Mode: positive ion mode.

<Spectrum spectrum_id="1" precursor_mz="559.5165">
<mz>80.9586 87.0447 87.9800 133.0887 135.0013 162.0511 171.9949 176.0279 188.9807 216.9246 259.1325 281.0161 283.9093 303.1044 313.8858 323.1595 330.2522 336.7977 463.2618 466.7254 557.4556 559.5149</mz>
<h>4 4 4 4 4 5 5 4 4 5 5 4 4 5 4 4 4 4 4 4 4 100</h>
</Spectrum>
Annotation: Ion formula probably C34H68N2NaO2+. This ion alone may not settle the call. Retention time: 630 s.

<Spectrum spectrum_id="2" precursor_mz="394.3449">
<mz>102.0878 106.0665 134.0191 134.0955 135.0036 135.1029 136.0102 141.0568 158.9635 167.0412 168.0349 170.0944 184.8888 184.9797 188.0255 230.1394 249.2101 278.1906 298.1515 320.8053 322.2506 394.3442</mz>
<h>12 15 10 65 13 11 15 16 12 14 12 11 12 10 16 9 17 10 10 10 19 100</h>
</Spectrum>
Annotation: Ion formula probably C28H44N+. This spectrum alone may not be enough to confirm it. Retention time: 630 s.

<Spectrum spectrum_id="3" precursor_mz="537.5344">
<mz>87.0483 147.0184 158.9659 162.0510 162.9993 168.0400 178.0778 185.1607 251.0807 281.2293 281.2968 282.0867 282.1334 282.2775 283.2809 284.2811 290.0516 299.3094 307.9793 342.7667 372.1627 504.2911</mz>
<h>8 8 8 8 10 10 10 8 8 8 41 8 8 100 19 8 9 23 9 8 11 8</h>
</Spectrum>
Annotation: Ion C34H69N2O2+, likely [M+H]+ of C34H68N2O2; structure open. Retention time: 631 s.
Peak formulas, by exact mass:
281.2968 C18H37N2+
282.2775 C18H36NO+
Chance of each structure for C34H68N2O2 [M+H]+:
0.38 N-[2-(hexadecanoylamino)ethyl]hexadecanamide, CCCCCCCCCCCCCCCC(=O)NCCNC(=O)CCCCCCCCCCCCCCC
0.06 2-hexyl-N-[2-(2-hexyldecanoylamino)ethyl]decanamide, CCCCCCCCC(CCCCCC)C(=O)NCCNC(=O)C(CCCCCC)CCCCCCCC
0.56 none of these

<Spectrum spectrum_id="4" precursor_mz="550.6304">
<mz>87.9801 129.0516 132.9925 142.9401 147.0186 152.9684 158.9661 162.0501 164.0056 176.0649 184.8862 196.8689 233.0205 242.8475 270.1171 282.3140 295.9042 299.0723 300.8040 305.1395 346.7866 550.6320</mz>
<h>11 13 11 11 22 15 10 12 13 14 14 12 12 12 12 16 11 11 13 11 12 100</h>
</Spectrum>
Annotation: Ion formula probably C38H80N+. A better scan would help confirm this. Much of the strong signal is not assigned to this ion. Retention time: 637 s.

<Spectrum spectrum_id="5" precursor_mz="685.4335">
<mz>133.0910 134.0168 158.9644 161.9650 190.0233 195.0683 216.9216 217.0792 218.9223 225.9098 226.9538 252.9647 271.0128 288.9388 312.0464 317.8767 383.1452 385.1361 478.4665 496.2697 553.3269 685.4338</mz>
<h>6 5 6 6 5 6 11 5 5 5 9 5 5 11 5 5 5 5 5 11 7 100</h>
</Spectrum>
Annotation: The ion is C42H63NaO4P+. This ion alone may not settle the call. Retention time: 759 s.

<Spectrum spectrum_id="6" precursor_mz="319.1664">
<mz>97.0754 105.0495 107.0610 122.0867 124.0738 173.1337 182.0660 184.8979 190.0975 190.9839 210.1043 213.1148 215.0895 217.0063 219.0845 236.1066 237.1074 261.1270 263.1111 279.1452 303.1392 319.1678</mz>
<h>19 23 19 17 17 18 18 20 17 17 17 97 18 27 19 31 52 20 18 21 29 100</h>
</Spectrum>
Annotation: Fragments with one fitting formula: 173.1337 C13H17+, 97.0754 C5H9N2+. No confident formula. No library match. Retention time: 790 s.

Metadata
Species: Homo sapiens
Acquired on: maXis
Preparation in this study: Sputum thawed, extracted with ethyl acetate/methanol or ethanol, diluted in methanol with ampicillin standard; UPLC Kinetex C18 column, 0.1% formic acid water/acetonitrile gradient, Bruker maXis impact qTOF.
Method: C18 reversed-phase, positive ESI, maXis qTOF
Material: mouth rinse
Data set: Cross Sectional CF Sputum Samples
Accession: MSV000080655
